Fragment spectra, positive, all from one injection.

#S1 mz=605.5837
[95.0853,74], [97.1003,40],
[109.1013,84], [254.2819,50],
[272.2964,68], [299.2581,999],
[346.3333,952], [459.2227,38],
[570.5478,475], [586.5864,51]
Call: Losses from the precursor: H2O + NH3 to 570.5478. Low-mass fragments fit 109.1013 C8H13+, 95.0853 C7H11+. tR 22.7 min.

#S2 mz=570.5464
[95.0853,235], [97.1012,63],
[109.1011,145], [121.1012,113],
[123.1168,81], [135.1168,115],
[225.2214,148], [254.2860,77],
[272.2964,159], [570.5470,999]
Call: Tentative composition C35H72NO4+. A better scan would help confirm this. tR 22.7 min.
Peak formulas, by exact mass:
m/z 95.0853 C7H11+
m/z 97.1012 C7H13+
m/z 109.1011 C8H13+
m/z 121.1012 C9H13+
m/z 123.1168 C9H15+
m/z 135.1168 C10H15+
m/z 225.2214 C15H29O+
m/z 570.5470 C35H72NO4+ (precursor)

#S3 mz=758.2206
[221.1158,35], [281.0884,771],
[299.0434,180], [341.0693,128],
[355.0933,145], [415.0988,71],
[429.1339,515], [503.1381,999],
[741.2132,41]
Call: Reads as siloxane background ion. A better scan would help confirm this. tR 22.7 min.

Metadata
Species: Homo sapiens
Instrument: LTQ Velos ETD
Study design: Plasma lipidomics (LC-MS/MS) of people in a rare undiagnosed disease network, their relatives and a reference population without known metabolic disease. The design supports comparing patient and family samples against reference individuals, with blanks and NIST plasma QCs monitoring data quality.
Method: LC-MS/MS lipidomics positive mode
Material: blood plasma
Clinical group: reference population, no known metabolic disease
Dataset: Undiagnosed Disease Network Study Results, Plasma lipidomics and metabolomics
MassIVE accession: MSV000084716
